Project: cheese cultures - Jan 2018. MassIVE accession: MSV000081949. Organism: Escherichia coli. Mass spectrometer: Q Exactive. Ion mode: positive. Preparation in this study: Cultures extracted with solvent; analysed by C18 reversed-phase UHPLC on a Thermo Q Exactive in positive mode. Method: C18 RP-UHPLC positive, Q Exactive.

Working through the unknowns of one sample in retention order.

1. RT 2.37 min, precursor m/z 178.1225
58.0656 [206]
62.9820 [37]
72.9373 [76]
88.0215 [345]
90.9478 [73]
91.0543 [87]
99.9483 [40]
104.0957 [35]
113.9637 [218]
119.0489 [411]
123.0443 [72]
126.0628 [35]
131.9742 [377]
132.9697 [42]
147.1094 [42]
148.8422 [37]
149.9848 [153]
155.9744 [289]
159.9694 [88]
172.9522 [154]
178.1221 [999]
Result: Composition C11H16NO+; not identified further.

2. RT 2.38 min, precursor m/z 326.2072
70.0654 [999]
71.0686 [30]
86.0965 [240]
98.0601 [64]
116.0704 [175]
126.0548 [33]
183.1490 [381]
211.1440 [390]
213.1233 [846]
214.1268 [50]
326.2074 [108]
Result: Tentatively Ile-Pro-Pro, CCC(C)C(N)C(=O)N1CCCC1C(=O)N1CCCC1C(=O)O or a related isomer (C16H27N3O4, [M+H]+). Likely class: Polypeptides.
Chance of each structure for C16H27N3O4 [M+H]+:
  Ile-Pro-Pro, CCC(C)C(N)C(=O)N1CCCC1C(=O)N1CCCC1C(=O)O: 57%
  Leu-Pro-Pro, CC(C)CC(N)C(=O)N1CCCC1C(=O)N1CCCC1C(=O)O: 13%
  something else: 30%
Peak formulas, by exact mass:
  326.2074 C16H28N3O4+ precursor
  213.1233 C10H17N2O3+ loss of C6H11NO
  211.1440 C11H19N2O2+ loss of C5H9NO2
  183.1490 C10H19N2O+ loss of C6H9NO3
  116.0704 C5H10NO2+
  98.0601 C5H8NO+
  86.0965 C5H12N+
  70.0654 C4H8N+

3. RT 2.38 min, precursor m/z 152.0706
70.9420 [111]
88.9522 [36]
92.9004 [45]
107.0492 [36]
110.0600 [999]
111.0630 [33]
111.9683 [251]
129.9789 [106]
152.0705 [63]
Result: Likely Acetaminophen, CC(=O)Nc1ccc(O)cc1 (C8H9NO2, [M+H]+).
Chance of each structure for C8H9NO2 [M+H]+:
  Acetaminophen, CC(=O)Nc1ccc(O)cc1: 74%
  2-Acetamidophenol, CC(=O)Nc1ccccc1O: 5%
  something else: 21%
Peak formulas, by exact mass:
  152.0705 C8H10NO2+ precursor
  110.0600 C6H8NO+ loss of C2H2O

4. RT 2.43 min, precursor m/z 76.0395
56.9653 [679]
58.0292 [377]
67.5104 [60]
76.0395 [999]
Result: Composition C2H6NO2+; not identified further.

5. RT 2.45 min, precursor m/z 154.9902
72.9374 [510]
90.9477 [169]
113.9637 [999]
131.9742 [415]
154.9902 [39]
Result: Reads as inorganic or metal-containing ion.

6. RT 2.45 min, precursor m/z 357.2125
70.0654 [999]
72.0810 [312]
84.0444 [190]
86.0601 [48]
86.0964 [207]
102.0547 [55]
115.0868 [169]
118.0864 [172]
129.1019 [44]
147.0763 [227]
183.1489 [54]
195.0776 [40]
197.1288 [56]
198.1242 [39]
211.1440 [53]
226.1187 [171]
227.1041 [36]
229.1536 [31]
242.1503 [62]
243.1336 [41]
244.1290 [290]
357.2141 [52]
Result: Tentatively Ile-Pro-Gln, CCC(C)C(N)C(=O)N1CCCC1C(=O)NC(CCC(N)=O)C(=O)O or a related isomer (C16H28N4O5, [M+H]+).
Chance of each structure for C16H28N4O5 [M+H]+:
  Leu-Pro-Gln, CC(C)CC(N)C(=O)N1CCCC1C(=O)NC(CCC(N)=O)C(=O)O: 15%
  Ile-Pro-Gln, CCC(C)C(N)C(=O)N1CCCC1C(=O)NC(CCC(N)=O)C(=O)O: 12%
  something else: 73%
Peak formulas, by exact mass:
  357.2141 C16H29N4O5+ precursor
  244.1290 C10H18N3O4+ loss of C6H11NO
  243.1336 C11H19N2O4+ loss of C5H10N2O
  242.1503 C11H20N3O3+ loss of C5H9NO2
  226.1187 C10H16N3O3+ loss of C6H13NO2
  211.1440 C11H19N2O2+ loss of C5H10N2O3
  197.1288 C10H17N2O2+ loss of C6H12N2O3
  183.1489 C10H19N2O+ loss of C6H10N2O4
  147.0763 C5H11N2O3+
  129.1019 C6H13N2O+
  118.0864 C5H12NO2+
  115.0868 C5H11N2O+
  102.0547 C4H8NO2+
  86.0964 C5H12N+
  86.0601 C4H8NO+
  84.0444 C4H6NO+
  72.0810 C4H10N+
  70.0654 C4H8N+

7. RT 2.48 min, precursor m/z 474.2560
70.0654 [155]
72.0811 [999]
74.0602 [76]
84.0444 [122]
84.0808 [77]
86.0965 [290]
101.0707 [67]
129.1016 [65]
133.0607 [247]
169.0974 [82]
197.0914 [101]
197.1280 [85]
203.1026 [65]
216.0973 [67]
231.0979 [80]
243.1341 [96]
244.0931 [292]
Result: Tentative composition C20H36N5O8+. The call may need more than this one scan.
Peak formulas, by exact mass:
  244.0931 C9H14N3O5+
  243.1341 C11H19N2O4+
  231.0979 C9H15N2O5+
  216.0973 C8H14N3O4+
  203.1026 C8H15N2O4+
  197.1280 C10H17N2O2+
  197.0914 C9H13N2O3+
  169.0974 C8H13N2O2+
  133.0607 C4H9N2O3+
  129.1016 C6H13N2O+
  101.0707 C4H9N2O+
  86.0965 C5H12N+
  84.0808 C5H10N+
  84.0444 C4H6NO+
  74.0602 C3H8NO+
  72.0811 C4H10N+
  70.0654 C4H8N+

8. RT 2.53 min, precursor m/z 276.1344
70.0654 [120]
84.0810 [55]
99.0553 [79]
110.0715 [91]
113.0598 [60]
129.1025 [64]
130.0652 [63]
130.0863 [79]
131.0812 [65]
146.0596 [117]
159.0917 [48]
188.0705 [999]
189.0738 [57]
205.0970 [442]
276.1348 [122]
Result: Likely Alanyl-tryptophan, CC(N)C(=O)NC(Cc1c[nH]c2ccccc12)C(=O)O or a close isomer (C14H17N3O3, [M+H]+). Likely class: Carboxylic acids and derivatives.
Chance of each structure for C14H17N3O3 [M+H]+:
  Alanyl-tryptophan, CC(N)C(=O)NC(Cc1c[nH]c2ccccc12)C(=O)O: 72%
  something else: 28%
Peak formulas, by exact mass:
  276.1348 C14H18N3O3+ precursor
  205.0970 C11H13N2O2+ loss of C3H5NO
  188.0705 C11H10NO2+ loss of C3H8N2O
  159.0917 C10H11N2+ loss of C4H7NO3
  146.0596 C9H8NO+ loss of C5H10N2O2
  131.0812 C5H11N2O2+ loss of C9H7NO
  130.0863 C6H12NO2+ loss of C8H6N2O
  130.0652 C9H8N+ loss of C5H10N2O3
  129.1025 C6H13N2O+ loss of C8H5NO2
  113.0598 C6H9O2+ loss of C8H9N3O
  110.0715 C5H8N3+ loss of C9H10O3
  99.0553 C4H7N2O+ loss of C10H11NO2
  84.0810 C5H10N+ loss of C9H8N2O3
  70.0654 C4H8N+

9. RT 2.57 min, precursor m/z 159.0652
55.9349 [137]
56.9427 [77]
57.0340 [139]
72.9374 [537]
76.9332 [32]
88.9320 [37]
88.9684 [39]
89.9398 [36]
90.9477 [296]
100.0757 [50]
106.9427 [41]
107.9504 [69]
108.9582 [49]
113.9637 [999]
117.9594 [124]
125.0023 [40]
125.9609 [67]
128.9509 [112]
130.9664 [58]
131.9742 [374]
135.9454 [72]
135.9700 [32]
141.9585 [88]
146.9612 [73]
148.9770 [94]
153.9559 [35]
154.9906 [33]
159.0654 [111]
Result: Tentative composition C7H11O4+. The call may need more than this one scan. Some main peaks are unassigned, so the spectrum may be mixed.

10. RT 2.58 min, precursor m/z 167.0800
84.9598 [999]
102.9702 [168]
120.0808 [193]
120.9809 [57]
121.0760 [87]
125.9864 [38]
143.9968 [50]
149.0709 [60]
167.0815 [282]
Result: Reads as inorganic or metal-containing ion.

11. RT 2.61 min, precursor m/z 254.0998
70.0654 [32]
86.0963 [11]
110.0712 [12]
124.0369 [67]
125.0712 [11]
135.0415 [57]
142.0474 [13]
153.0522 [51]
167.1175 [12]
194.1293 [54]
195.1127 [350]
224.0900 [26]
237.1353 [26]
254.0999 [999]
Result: Composition C10H17NNaO5+; not identified further. This ion alone may not settle the call.

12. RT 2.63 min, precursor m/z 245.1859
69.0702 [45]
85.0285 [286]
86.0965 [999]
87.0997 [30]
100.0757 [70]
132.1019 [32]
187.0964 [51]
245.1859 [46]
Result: Tentatively Leucylleucine, CC(C)CC(N)C(=O)NC(CC(C)C)C(=O)O or a related isomer (C12H24N2O3, [M+H]+). Likely class: Carboxylic acids and derivatives.
Chance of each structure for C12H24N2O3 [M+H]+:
  Leucylleucine, CC(C)CC(N)C(=O)NC(CC(C)C)C(=O)O: 56%
  H-Leu-Ile-OH, CCC(C)C(NC(=O)C(N)CC(C)C)C(=O)O: 5%
  H-Ile-Leu-OH, CCC(C)C(N)C(=O)NC(CC(C)C)C(=O)O: 4%
  Isoleucylisoleucine, CCC(C)C(N)C(=O)NC(C(=O)O)C(C)CC: 3%
  something else: 32%
Peak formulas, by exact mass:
  245.1859 C12H25N2O3+ precursor
  100.0757 C5H10NO+ loss of C7H15NO2
  86.0965 C5H12N+ loss of C7H13NO3
  85.0285 C4H5O2+ loss of C8H20N2O
  69.0702 C5H9+ loss of C7H16N2O3

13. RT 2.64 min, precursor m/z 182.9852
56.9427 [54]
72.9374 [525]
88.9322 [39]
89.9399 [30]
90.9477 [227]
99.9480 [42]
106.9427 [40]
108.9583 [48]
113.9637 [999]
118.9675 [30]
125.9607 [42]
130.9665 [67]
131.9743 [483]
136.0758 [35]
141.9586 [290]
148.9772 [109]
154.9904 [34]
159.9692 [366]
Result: Reads as inorganic or metal-containing ion.

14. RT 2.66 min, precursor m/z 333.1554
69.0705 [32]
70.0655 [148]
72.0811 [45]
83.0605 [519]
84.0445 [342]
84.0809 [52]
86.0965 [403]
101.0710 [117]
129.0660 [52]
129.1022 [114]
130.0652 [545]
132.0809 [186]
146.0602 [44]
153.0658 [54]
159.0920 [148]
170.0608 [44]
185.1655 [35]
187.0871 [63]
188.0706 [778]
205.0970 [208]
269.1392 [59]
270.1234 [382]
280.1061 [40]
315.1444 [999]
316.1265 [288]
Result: Tentatively Glutaminyl-tryptophan, NC(=O)CCC(N)C(=O)NC(Cc1c[nH]c2ccccc12)C(=O)O or a related isomer (C16H20N4O4, [M+H]+). Likely class: Carboxylic acids and derivatives.
Chance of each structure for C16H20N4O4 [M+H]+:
  Glutaminyl-tryptophan, NC(=O)CCC(N)C(=O)NC(Cc1c[nH]c2ccccc12)C(=O)O: 65%
  NC(=O)C(N)CCC(=O)NC(Cc1c[nH]c2ccccc12)C(=O)O: 4%
  something else: 31%
Peak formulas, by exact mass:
  315.1444 C16H19N4O3+ loss of H2O
  270.1234 C15H16N3O2+ loss of CH5NO2
  269.1392 C15H17N4O+ loss of CH2O2 + H2O
  205.0970 C11H13N2O2+ loss of C5H8N2O2
  188.0706 C11H10NO2+ loss of C5H11N3O2
  187.0871 C11H11N2O+ loss of C5H10N2O3
  170.0608 C11H8NO+ loss of C5H13N3O3
  159.0920 C10H11N2+ loss of C6H10N2O4
  153.0658 C7H9N2O2+ loss of C9H12N2O2
  146.0602 C9H8NO+ loss of C7H13N3O3
  132.0809 C9H10N+
  130.0652 C9H8N+
  129.1022 C6H13N2O+
  129.0660 C5H9N2O2+
  101.0710 C4H9N2O+
  86.0965 C5H12N+
  84.0809 C5H10N+
  84.0445 C4H6NO+
  83.0605 C4H7N2+
  72.0811 C4H10N+
  70.0655 C4H8N+

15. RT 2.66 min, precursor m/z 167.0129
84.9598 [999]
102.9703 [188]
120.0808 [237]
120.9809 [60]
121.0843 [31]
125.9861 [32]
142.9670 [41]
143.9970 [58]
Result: Likely calcium adduct ion: CaC5H7N2O2+.

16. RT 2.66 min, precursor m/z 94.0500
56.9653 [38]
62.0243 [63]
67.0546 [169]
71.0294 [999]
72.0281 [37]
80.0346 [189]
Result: Tentative composition C2H8NO3+. This ion alone may not settle the call. Some main peaks are unassigned, so the spectrum may be mixed.

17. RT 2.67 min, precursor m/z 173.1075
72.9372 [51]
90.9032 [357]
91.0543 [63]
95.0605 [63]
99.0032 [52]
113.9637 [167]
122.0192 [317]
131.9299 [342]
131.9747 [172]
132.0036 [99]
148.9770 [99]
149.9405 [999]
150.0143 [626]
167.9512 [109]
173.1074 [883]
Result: Tentative composition C11H13N2+. The call may need more than this one scan. Some main peaks are unassigned, so the spectrum may be mixed.

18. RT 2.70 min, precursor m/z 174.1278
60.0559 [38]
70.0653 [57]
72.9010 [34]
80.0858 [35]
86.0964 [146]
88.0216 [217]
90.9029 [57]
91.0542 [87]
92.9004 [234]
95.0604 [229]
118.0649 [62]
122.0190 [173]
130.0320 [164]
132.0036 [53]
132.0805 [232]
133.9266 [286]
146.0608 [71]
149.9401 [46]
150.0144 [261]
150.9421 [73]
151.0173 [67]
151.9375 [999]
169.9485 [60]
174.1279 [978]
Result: Tentative composition C12H16N+.

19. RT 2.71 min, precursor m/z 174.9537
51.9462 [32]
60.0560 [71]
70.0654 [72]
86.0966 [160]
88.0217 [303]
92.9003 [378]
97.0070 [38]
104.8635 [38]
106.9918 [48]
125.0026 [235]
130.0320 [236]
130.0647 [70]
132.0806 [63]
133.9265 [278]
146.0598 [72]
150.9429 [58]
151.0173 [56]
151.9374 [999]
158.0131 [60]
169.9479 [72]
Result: Reads as inorganic or metal-containing ion.
